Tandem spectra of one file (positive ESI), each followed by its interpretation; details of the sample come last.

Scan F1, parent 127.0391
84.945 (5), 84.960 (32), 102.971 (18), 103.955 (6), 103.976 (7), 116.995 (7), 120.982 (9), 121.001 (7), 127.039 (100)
Best ion formula, uncertain: C6H7O3+. This scan alone may not settle the call. Retention time: 0.6 min.

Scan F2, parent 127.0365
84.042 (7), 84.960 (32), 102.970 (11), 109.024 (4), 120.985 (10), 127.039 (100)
Reads as inorganic or metal-containing ion. Estimated probability 0.80. Retention time: 0.7 min.

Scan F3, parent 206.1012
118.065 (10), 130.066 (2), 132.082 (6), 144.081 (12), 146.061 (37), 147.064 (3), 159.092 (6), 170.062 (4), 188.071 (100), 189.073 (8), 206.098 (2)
Small ions: 144.081 C10H10N+, 132.082 C9H10N+, 118.065 C8H8N+. Retention time: 1.0 min.

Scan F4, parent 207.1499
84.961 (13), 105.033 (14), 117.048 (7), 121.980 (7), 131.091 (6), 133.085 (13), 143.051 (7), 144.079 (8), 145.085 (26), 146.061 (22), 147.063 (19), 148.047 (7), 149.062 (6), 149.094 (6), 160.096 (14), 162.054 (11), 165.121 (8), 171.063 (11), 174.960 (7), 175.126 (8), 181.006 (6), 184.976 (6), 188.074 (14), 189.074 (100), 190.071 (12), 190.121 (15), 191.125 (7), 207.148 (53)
Composition C12H19N2O+; not identified further. This scan alone may not settle the call. Much of the strong signal is not assigned to this ion. Retention time: 1.0 min.

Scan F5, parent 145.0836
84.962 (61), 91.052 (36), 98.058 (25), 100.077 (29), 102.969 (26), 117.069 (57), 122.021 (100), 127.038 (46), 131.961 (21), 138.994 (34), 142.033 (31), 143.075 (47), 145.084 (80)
Mass differences fit 3 H2O to 91.052. Small ions: 100.077 C5H10NO+. Retention time: 1.3 min.

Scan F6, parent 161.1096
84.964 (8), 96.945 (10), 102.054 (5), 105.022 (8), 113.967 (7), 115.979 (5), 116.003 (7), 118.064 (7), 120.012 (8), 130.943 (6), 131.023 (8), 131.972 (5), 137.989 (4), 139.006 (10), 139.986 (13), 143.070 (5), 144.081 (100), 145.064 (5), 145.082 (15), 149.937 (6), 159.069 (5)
No confident match or formula. Retention time: 1.3 min.

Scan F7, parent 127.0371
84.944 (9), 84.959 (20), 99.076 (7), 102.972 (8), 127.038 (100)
Reads as inorganic or metal-containing ion. This scan alone may not settle the call. Estimated probability 0.78. Retention time: 1.3 min.

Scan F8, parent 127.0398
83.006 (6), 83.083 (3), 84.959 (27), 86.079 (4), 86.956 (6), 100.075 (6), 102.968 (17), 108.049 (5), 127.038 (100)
Best ion formula, uncertain: C6H7O3+. This scan alone may not settle the call. Retention time: 1.4 min.

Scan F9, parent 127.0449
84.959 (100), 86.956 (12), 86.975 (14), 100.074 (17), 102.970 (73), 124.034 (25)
Reads as inorganic or metal-containing ion. This scan alone may not settle the call. Estimated probability 0.72. Retention time: 1.5 min.

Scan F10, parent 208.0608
116.048 (3), 144.046 (3), 162.055 (100, C9H8NO2+), 163.060 (12), 190.049 (19), 208.061 (21, C10H10NO4+ precursor)
Ion C10H10NO4+, likely [M+H]+ of C10H9NO4; structure open. This scan alone may not settle the call. Estimated probability 0.92. Retention time: 1.5 min.
Candidates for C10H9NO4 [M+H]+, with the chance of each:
- 2-(6-hydroxy-2-oxo-1,3-dihydroindol-3-yl)acetic acid, O=C(O)CC1C(=O)Nc2cc(O)ccc21, p=0.15
- 2-(5-hydroxy-2-oxo-1,3-dihydroindol-3-yl)acetic acid, O=C(O)CC1C(=O)Nc2ccc(O)cc21 (in silico), p=0.06
- not listed, p=0.79

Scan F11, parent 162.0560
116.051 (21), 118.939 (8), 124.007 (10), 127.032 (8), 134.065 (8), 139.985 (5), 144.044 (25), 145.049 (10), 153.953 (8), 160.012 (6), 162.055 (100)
Composition C9H8NO2+; not identified further. This scan alone may not settle the call. Retention time: 1.6 min.

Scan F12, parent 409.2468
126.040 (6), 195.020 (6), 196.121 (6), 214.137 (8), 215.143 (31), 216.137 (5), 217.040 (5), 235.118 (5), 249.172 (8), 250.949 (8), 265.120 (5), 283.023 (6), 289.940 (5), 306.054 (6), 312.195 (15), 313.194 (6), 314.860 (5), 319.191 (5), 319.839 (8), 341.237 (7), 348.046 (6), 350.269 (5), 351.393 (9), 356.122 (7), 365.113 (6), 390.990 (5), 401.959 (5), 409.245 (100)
Best ion formula, uncertain: C20H33N4O5+. This scan alone may not settle the call. Retention time: 1.6 min.

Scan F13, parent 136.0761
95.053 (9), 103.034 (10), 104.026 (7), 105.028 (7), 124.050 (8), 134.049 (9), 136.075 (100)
Best ion formula, uncertain: C8H10NO+. Retention time: 1.7 min.

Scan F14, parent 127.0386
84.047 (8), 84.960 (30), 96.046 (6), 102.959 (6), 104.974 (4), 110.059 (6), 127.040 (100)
Reads as inorganic or metal-containing ion. Estimated probability 0.80. Retention time: 1.8 min.

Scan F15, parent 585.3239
139.087 (9, C7H11N2O+), 144.125 (11, C5H14N5+), 171.116 (11), 204.085 (9), 217.114 (13), 230.118 (9, C14H16NO2+), 262.044 (10), 268.169 (9, C18H22NO+), 272.160 (19), 288.357 (13), 314.172 (100, C14H24N3O5+), 315.173 (23), 335.144 (9, C13H23N2O8+), 343.029 (11), 377.147 (9), 384.049 (12), 414.074 (9), 416.145 (15), 419.970 (10), 427.785 (10), 457.458 (11), 464.541 (9), 465.038 (10), 489.281 (16), 503.166 (10), 528.769 (10), 543.060 (10), 585.325 (87, C26H45N6O9+ precursor)
Ion C26H45N6O9+, likely [M+H]+ of C26H44N6O9; structure open. This scan alone may not settle the call. Estimated probability 0.90. Retention time: 1.9 min.
Candidates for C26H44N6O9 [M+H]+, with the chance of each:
- CC(N)C(=O)NC(C(=O)NC(C(=O)N1CCCC1C(=O)N1CCCC1C(=O)NC(C(=O)O)C(C)O)C(C)O)C(C)C (in silico), p=0.12
- not listed, p=0.88

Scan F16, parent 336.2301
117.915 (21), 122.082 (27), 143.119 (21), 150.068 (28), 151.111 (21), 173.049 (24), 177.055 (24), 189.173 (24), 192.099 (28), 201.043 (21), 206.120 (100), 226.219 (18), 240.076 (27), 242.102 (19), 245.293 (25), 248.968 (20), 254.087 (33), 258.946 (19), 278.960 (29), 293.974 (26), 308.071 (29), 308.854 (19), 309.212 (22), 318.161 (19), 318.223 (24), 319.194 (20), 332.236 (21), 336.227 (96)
Best ion formula, uncertain: C18H30N3O3+. This scan alone may not settle the call. Much of the strong signal is not assigned to this ion. Retention time: 2.0 min.

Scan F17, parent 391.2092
102.047 (9), 115.087 (14), 134.037 (9), 135.090 (8), 159.082 (7), 166.096 (10), 174.006 (9), 183.021 (9), 187.109 (100, C11H16NaO+), 190.074 (8), 221.092 (9), 229.119 (43, C13H18NaO2+), 266.954 (10), 270.072 (8), 273.117 (7), 289.007 (8), 291.959 (9), 300.857 (11), 313.129 (7), 326.152 (10), 326.218 (11), 343.182 (8), 346.685 (28), 367.197 (14), 382.186 (12), 384.991 (8), 389.177 (9), 389.201 (8)
Best ion formula, uncertain: C20H32NaO6+. Estimated probability 0.53. Retention time: 2.0 min.

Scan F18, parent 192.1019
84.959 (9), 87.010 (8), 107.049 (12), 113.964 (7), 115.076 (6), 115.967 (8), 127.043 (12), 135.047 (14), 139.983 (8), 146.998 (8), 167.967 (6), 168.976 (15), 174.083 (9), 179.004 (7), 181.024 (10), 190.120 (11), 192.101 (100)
Best ion formula, uncertain: C11H14NO2+. This scan alone may not settle the call. Retention time: 2.0 min.

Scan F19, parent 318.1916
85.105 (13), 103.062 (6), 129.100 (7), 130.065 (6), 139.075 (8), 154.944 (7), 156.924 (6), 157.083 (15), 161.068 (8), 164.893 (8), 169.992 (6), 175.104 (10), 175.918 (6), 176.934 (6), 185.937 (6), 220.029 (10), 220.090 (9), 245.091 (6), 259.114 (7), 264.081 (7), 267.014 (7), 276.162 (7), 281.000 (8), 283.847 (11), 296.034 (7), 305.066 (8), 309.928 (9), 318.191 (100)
Composition C15H28NO6+; not identified further. This scan alone may not settle the call. Retention time: 2.1 min.

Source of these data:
Organism or sample type: Homo sapiens
Acquired on: impact
Sample metadata: method: C18 reverse phase, ESI positive, Maxis Impact HD; time: day 12; clinical group: healthy; extract: ethanol-water (9:1); material: feces
Study: Malawi Legume Study
